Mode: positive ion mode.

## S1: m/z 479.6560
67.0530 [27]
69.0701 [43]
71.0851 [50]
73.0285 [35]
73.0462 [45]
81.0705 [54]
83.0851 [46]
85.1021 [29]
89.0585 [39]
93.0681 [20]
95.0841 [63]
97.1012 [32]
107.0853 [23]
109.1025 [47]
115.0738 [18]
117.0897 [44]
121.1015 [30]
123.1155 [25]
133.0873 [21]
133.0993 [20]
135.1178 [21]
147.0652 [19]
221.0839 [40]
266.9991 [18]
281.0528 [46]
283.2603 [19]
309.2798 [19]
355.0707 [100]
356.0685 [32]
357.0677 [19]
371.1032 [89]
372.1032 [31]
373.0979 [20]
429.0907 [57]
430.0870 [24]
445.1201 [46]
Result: Small ions: 147.0652 C6H11O4+, 121.1015 C9H13+, 107.0853 C8H11+, 97.1012 C7H13+, 73.0285 C3H5O2+, 69.0701 C5H9+. It comes off at 13.2 min.

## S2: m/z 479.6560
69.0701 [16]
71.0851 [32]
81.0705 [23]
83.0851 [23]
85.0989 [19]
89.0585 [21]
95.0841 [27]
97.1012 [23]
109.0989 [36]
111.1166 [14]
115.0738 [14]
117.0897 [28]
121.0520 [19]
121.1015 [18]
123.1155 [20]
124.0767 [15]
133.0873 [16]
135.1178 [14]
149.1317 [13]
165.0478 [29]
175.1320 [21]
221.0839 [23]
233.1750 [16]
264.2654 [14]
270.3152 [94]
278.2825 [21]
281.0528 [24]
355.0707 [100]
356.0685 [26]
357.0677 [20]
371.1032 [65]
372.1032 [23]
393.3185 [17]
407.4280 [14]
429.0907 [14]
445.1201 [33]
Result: Small ions: 121.1015 C9H13+, 111.1166 C8H15+, 97.1012 C7H13+, 69.0701 C5H9+. It comes off at 13.2 min.

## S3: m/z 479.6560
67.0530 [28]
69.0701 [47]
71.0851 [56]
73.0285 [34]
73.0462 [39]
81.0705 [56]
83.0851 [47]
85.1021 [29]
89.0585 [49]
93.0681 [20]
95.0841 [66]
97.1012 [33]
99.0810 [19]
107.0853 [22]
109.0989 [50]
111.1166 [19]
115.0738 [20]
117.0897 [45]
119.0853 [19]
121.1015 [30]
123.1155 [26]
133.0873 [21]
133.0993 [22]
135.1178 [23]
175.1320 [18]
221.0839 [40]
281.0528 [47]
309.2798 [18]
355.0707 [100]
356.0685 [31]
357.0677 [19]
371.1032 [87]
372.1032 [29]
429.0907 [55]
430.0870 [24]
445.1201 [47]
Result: Small ions: 121.1015 C9H13+, 119.0853 C9H11+, 111.1166 C8H15+, 107.0853 C8H11+, 99.0810 C6H11O+, 97.1012 C7H13+, 73.0285 C3H5O2+, 69.0701 C5H9+. It comes off at 13.2 min.

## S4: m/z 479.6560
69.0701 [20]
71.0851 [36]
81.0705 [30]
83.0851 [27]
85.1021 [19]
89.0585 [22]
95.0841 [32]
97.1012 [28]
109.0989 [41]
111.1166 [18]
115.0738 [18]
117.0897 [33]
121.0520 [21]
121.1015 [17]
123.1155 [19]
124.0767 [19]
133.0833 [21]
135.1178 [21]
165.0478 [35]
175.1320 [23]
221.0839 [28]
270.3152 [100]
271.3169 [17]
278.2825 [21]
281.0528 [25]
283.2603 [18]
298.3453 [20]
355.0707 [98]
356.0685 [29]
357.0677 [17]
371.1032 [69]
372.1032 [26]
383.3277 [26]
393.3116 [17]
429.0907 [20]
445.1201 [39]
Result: Small ions: 121.1015 C9H13+, 111.1166 C8H15+, 97.1012 C7H13+, 69.0701 C5H9+. It comes off at 13.2 min.

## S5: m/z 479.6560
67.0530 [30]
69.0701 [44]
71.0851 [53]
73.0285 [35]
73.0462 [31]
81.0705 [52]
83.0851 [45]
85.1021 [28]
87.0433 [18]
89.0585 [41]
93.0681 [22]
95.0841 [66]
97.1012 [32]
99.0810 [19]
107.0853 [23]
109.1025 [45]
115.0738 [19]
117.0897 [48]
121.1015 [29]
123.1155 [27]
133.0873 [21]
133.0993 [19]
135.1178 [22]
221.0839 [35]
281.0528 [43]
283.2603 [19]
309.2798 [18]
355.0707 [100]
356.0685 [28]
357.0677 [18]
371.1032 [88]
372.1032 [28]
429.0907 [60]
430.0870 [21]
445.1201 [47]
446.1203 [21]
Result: Small ions: 121.1015 C9H13+, 107.0853 C8H11+, 99.0810 C6H11O+, 97.1012 C7H13+, 73.0285 C3H5O2+, 69.0701 C5H9+. It comes off at 13.2 min.

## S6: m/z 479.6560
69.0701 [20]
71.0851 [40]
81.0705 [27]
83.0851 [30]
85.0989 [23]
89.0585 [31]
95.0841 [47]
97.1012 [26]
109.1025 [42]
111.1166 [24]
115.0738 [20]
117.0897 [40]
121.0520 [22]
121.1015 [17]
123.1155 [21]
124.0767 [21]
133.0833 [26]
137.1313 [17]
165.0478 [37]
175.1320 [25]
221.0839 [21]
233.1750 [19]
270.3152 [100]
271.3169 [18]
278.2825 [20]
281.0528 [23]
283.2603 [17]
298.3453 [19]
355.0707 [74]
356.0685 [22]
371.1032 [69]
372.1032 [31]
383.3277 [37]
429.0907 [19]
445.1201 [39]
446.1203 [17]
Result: Small ions: 121.1015 C9H13+, 111.1166 C8H15+, 97.1012 C7H13+, 69.0701 C5H9+. It comes off at 13.2 min.

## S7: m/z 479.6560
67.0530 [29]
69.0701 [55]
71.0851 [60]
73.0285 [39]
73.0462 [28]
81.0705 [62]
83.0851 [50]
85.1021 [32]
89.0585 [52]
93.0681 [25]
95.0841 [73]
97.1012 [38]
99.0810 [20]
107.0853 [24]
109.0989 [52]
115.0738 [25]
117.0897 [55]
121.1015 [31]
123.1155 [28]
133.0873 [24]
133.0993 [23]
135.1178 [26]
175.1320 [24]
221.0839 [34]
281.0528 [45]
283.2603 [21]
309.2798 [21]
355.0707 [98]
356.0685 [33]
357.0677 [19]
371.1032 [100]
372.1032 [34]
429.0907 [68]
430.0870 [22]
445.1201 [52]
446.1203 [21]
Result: Small ions: 121.1015 C9H13+, 107.0853 C8H11+, 99.0810 C6H11O+, 97.1012 C7H13+, 73.0285 C3H5O2+, 69.0701 C5H9+. It comes off at 13.2 min.

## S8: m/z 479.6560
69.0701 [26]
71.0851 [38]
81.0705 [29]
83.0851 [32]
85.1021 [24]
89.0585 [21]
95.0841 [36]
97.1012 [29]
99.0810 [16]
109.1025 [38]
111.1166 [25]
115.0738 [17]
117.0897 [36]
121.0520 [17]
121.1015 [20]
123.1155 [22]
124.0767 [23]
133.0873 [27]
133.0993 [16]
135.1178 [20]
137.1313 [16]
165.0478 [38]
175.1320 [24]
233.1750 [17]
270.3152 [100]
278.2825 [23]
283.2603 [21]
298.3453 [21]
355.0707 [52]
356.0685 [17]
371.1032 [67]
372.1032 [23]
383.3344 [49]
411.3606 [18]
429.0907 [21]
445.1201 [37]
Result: Reads as siloxane background ion. A better scan would help confirm this. It comes off at 13.2 min.

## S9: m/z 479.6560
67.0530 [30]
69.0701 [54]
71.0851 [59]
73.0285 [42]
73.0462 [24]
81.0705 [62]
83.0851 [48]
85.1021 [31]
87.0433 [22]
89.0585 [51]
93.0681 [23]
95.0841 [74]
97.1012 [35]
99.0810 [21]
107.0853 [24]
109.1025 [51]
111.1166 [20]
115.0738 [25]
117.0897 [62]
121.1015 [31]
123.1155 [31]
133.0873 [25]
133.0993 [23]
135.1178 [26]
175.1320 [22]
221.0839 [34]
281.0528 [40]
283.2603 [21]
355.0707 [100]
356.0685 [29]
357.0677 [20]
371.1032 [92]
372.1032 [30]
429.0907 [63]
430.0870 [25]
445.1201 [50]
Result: Small ions: 121.1015 C9H13+, 111.1166 C8H15+, 107.0853 C8H11+, 99.0810 C6H11O+, 97.1012 C7H13+, 73.0285 C3H5O2+, 69.0701 C5H9+. It comes off at 13.2 min.

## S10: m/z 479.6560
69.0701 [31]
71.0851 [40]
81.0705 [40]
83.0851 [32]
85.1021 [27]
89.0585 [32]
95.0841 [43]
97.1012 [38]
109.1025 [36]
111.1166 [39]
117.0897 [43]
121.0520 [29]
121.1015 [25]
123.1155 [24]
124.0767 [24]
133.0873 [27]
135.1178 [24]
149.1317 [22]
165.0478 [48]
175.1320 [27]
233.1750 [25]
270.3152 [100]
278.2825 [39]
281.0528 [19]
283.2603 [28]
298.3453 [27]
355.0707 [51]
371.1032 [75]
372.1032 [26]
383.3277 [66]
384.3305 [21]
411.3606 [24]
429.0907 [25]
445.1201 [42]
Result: Small ions: 121.1015 C9H13+, 111.1166 C8H15+, 97.1012 C7H13+, 69.0701 C5H9+. It comes off at 13.2 min.

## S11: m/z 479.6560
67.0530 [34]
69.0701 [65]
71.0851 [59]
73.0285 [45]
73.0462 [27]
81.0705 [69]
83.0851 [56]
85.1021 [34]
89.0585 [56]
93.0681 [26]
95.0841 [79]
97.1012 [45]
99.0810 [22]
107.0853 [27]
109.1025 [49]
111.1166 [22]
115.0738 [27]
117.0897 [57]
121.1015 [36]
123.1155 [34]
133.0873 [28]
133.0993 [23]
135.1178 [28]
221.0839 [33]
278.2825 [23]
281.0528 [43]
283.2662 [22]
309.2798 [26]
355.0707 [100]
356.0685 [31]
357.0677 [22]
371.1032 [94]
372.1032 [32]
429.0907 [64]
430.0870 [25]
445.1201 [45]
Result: Small ions: 121.1015 C9H13+, 111.1166 C8H15+, 107.0853 C8H11+, 99.0810 C6H11O+, 97.1012 C7H13+, 73.0285 C3H5O2+, 69.0701 C5H9+. It comes off at 13.2 min.

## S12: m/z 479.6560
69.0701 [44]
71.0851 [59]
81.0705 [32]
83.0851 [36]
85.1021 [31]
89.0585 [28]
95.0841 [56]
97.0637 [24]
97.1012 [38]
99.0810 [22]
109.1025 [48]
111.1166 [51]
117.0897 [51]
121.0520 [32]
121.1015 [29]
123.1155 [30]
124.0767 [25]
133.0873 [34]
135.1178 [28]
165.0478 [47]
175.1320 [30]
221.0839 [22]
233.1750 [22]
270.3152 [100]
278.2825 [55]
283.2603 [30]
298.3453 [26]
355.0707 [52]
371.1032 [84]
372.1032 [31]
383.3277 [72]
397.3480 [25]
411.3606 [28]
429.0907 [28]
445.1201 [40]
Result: Reads as siloxane background ion. A better scan would help confirm this. It comes off at 13.3 min.

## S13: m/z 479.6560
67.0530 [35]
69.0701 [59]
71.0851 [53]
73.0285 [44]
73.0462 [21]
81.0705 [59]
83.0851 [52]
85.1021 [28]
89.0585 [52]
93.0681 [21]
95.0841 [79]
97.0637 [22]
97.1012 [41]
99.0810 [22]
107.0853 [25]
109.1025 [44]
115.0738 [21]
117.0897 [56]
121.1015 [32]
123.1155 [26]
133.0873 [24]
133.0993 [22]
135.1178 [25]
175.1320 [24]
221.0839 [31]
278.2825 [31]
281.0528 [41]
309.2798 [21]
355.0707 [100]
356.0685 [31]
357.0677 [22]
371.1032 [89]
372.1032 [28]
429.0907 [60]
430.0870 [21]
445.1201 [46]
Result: Small ions: 121.1015 C9H13+, 107.0853 C8H11+, 99.0810 C6H11O+, 97.1012 C7H13+, 73.0285 C3H5O2+, 69.0701 C5H9+. It comes off at 13.3 min.

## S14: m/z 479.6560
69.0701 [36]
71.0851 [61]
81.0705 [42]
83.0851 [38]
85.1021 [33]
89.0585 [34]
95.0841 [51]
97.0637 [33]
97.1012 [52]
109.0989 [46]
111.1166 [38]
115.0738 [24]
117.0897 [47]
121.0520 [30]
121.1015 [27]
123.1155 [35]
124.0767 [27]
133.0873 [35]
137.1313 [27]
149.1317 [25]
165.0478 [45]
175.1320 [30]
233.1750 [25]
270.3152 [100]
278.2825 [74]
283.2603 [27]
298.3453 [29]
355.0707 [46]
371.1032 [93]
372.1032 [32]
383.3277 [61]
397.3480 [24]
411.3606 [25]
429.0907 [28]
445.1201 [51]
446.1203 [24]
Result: Reads as siloxane background ion. A better scan would help confirm this. It comes off at 13.3 min.

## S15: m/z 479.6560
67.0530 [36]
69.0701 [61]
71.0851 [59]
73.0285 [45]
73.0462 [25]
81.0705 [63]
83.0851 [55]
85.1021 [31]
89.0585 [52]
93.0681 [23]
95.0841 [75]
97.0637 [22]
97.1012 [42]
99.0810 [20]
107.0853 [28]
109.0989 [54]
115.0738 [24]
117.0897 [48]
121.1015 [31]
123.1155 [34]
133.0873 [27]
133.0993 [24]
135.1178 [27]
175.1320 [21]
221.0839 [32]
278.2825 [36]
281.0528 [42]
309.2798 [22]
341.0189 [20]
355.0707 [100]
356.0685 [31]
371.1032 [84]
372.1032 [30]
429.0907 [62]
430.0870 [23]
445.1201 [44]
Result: Small ions: 121.1015 C9H13+, 107.0853 C8H11+, 99.0810 C6H11O+, 97.1012 C7H13+, 73.0285 C3H5O2+, 69.0701 C5H9+. It comes off at 13.3 min.

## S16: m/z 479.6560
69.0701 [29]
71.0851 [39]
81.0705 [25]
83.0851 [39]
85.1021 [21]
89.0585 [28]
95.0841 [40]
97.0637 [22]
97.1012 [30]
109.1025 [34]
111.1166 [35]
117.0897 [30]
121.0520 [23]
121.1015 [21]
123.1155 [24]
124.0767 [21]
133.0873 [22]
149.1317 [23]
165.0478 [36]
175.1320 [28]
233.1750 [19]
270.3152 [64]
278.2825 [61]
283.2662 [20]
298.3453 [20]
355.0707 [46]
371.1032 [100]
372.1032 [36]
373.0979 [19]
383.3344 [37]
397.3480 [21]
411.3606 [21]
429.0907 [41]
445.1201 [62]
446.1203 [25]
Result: Reads as siloxane background ion. A better scan would help confirm this. It comes off at 13.3 min.

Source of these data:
Species named by the depositors: Water
Preparation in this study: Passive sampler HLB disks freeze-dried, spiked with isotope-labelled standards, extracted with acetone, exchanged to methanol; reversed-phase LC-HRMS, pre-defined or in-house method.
Material: river water passive sampler extract
Method: in-house method, reversed-phase LC-HRMS
Keywords: Network
MassIVE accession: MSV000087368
